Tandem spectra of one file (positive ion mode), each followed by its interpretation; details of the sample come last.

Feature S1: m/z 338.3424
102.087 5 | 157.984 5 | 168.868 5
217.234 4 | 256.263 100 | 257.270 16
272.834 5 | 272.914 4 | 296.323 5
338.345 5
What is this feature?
C22H44NO+; most likely C22H43NO as [M+H]+. No structure assigned. Class: Fatty Acyls. This scan alone may not settle the call. Elutes at 8.9 min.

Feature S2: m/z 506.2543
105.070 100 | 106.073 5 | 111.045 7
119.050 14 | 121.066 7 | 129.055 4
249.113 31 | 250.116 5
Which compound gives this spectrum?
Tentatively Cc1ccc(C2OCC(C3OC(c4ccc(C)cc4)OC4COC(c5ccc(C)cc5)OC43)O2)cc1 or a related isomer (C30H32O6, [M+NH4]+). Elutes at 7.5 min.
Ranked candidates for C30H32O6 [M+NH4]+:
Cc1ccc(C2OCC(C3OC(c4ccc(C)cc4)OC4COC(c5ccc(C)cc5)OC43)O2)cc1 0.19
something else 0.81

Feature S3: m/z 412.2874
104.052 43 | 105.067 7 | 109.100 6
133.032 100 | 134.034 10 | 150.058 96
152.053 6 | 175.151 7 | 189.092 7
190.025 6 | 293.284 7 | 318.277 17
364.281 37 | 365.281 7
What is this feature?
Tentatively the lipid FA 18:2 amide of methionine (C23H41NO3S, [M+H]+). Elutes at 7.6 min.

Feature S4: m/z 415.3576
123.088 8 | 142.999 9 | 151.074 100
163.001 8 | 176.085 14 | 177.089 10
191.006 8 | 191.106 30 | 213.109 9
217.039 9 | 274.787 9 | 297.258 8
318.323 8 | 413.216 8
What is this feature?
Ion formula probably C28H47O2+. This scan alone may not settle the call. Elutes at 8.5 min.

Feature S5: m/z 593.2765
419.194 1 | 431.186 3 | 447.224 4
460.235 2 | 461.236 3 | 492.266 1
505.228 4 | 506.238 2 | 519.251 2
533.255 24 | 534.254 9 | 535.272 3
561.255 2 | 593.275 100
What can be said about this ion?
Ion formula probably C35H37N4O5+. Class: Tetrapyrroles and derivatives. Elutes at 8.2 min.

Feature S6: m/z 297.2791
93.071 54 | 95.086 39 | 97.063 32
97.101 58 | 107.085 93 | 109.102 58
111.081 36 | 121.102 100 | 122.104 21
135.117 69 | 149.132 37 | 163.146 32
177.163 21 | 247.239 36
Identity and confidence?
Probably FA 18:1 methyl ester, C19H36O2, as [M+H]+. Elutes at 8.0 min.

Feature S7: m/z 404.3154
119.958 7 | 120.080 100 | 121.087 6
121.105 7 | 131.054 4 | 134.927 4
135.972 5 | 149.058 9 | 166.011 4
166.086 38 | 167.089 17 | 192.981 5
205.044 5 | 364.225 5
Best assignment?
Likely Phe-C16:0, CCCCCCCCCCCCCCCC(=O)NC(Cc1ccccc1)C(=O)O or a close isomer (C25H41NO3, [M+H]+). This scan alone may not settle the call. Elutes at 8.2 min.
Ranked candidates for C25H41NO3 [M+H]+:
Phe-C16:0, CCCCCCCCCCCCCCCC(=O)NC(Cc1ccccc1)C(=O)O 0.42
something else 0.58

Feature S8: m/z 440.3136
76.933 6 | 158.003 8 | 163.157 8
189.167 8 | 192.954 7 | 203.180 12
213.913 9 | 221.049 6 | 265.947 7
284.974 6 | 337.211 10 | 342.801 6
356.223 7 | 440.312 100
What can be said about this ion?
Composition C26H43NNaO3+; not identified further. Another ion of the same compound would help confirm this. Elutes at 7.9 min.

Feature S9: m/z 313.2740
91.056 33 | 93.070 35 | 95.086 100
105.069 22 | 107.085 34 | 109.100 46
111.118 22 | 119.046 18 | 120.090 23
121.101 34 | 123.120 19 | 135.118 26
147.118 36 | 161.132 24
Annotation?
Ion formula probably C19H37O3+. Elutes at 7.5 min.

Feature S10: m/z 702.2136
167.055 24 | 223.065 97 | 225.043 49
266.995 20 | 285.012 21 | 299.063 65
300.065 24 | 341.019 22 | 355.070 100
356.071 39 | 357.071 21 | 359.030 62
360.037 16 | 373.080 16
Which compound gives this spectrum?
Reads as siloxane background ion. Elutes at 9.3 min.

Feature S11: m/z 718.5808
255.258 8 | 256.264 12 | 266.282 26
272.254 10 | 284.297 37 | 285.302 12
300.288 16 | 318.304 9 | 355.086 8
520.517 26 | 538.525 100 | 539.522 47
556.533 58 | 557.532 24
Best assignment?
Composition C40H80NO9+; not identified further. Elutes at 9.4 min.

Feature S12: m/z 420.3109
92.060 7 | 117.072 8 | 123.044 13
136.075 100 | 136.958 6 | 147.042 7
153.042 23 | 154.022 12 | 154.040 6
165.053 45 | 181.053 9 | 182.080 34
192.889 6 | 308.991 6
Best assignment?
Likely Tyr-C16:0, CCCCCCCCCCCCCCCC(=O)NC(Cc1ccc(O)cc1)C(=O)O or a close isomer (C25H41NO4, [M+H]+). Class: Carboxylic acids and derivatives. Elutes at 7.5 min.
Ranked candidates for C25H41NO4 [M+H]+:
Tyr-C16:0, CCCCCCCCCCCCCCCC(=O)NC(Cc1ccc(O)cc1)C(=O)O 0.37
something else 0.63

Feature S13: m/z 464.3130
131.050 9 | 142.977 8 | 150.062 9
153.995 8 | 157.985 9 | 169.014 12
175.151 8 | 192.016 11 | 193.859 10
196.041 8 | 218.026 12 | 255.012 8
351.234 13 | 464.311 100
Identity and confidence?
Ion formula probably C28H43NNaO3+. Another ion of the same compound would help confirm this. Elutes at 7.9 min.

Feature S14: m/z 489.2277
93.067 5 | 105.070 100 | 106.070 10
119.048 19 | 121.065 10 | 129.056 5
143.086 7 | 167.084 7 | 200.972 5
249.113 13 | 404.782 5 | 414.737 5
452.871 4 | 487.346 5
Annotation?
Ion formula probably C30H33O6+. Another ion of the same compound would help confirm this. Elutes at 7.6 min.

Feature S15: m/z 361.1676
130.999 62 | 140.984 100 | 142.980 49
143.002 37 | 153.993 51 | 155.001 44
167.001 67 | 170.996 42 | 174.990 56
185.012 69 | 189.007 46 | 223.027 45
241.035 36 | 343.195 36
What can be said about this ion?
Reads as metal adduct ion. Elutes at 7.9 min.

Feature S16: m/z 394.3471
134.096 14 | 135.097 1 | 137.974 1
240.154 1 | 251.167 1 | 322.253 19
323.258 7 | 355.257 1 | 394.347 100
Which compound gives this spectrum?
Likely DODPA, CC(C)(C)CC(C)(C)c1ccc(Nc2ccc(C(C)(C)CC(C)(C)C)cc2)cc1 or a close isomer (C28H43N, [M+H]+). Class: Benzene and substituted derivatives. This scan alone may not settle the call. Elutes at 9.7 min.
Ranked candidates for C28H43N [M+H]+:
DODPA, CC(C)(C)CC(C)(C)c1ccc(Nc2ccc(C(C)(C)CC(C)(C)C)cc2)cc1 0.43
CCCCCC(C)(C)c1ccc(Nc2ccc(C(C)(C)CCCCC)cc2)cc1 0.09
CCCC(C)C(C)(C)c1ccc(Nc2ccc(C(C)(C)C(C)CCC)cc2)cc1 0.03
something else 0.45

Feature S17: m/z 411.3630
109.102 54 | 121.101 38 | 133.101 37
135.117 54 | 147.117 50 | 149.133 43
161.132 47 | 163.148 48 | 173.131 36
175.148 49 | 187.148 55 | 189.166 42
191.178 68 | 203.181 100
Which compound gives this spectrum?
C29H47O+; most likely C29H46O as [M+H]+. No structure assigned. Elutes at 8.1 min.

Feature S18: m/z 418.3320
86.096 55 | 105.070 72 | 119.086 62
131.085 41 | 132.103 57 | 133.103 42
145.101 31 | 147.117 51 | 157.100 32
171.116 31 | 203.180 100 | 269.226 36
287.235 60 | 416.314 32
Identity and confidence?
Probably FA 20:4 amide of leucine, C26H43NO3, as [M+H]+. Elutes at 7.9 min.

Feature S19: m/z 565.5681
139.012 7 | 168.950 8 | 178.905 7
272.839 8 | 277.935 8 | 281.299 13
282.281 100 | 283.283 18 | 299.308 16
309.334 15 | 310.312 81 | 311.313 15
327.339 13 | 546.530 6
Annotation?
Composition C36H73N2O2+; not identified further. This scan alone may not settle the call. Elutes at 8.8 min.

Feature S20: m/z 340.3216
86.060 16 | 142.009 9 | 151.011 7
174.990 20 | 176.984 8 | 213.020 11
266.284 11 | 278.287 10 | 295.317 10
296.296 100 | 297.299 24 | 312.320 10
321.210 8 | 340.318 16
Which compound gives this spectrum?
Ion formula probably C21H42NO2+. Elutes at 8.4 min.

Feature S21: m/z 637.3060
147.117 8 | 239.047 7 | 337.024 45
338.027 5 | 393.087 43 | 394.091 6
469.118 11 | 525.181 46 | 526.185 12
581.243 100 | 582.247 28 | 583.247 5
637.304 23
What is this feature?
Ion formula probably C33H51O8P2+. Elutes at 8.1 min.
Ranked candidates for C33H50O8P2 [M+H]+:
CC(C)(C)c1ccc(OP2(=O)OCC3(CO2)COP(=O)(Oc2ccc(C(C)(C)C)cc2C(C)(C)C)OC3)c(C(C)(C)C)c1 0.47
something else 0.53

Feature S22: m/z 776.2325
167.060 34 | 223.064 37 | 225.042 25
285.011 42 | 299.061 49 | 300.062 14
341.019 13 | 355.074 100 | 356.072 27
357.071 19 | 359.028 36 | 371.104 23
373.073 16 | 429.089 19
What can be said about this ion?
Reads as siloxane background ion. Elutes at 9.7 min.

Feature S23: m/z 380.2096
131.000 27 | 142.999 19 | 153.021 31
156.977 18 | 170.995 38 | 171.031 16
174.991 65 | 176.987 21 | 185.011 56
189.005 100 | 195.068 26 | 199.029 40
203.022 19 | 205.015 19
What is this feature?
Reads as metal adduct ion. Elutes at 8.4 min.

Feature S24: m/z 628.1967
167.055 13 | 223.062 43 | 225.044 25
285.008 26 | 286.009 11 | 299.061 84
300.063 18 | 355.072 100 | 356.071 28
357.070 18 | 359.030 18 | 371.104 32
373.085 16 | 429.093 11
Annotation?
Reads as siloxane background ion. Elutes at 8.8 min.

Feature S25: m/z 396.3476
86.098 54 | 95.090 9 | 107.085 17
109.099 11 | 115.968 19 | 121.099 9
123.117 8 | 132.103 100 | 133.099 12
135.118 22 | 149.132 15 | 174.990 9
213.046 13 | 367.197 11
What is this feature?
Composition C24H46NO3+; not identified further. Elutes at 8.3 min.

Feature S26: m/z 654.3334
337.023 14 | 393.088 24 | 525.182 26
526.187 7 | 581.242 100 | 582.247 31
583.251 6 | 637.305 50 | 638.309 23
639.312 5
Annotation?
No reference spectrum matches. Tentative formulas, best first: C27H53NNaO15+, score 0.73. Top candidate: [M+Na]+ of C27H53NO15. Losses from the precursor: NH3 to 637.305. Elutes at 8.1 min.

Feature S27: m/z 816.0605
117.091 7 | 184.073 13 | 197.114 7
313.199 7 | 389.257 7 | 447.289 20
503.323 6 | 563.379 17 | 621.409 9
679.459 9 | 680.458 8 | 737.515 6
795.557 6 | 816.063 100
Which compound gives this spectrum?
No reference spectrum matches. No confident formula. Small ions: 117.091 C6H13O2+. Elutes at 9.3 min.

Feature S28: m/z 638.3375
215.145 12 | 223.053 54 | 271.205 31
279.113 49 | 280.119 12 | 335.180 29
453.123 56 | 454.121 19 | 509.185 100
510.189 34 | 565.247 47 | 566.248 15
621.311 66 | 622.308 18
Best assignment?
Tentatively CC(C)(C)c1ccc(OP2OCC3(CO2)COP(=O)(Oc2ccc(C(C)(C)C)cc2C(C)(C)C)OC3)c(C(C)(C)C)c1 (C33H50O7P2, [M+NH4]+). Elutes at 9.1 min.
Ranked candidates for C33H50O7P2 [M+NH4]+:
CC(C)(C)c1ccc(OP2OCC3(CO2)COP(=O)(Oc2ccc(C(C)(C)C)cc2C(C)(C)C)OC3)c(C(C)(C)C)c1 0.53
something else 0.47

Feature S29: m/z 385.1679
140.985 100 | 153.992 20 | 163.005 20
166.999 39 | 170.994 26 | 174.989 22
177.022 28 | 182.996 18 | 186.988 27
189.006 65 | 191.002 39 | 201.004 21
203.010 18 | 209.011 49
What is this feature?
Reads as metal adduct ion. Elutes at 7.8 min.

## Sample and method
Sample origin: Mus musculus
Mass spectrometer: impact
Material: caecum tissue
Method: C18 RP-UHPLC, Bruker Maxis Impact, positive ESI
Extract: methanol-water (1:1)
Health: healthy
Title: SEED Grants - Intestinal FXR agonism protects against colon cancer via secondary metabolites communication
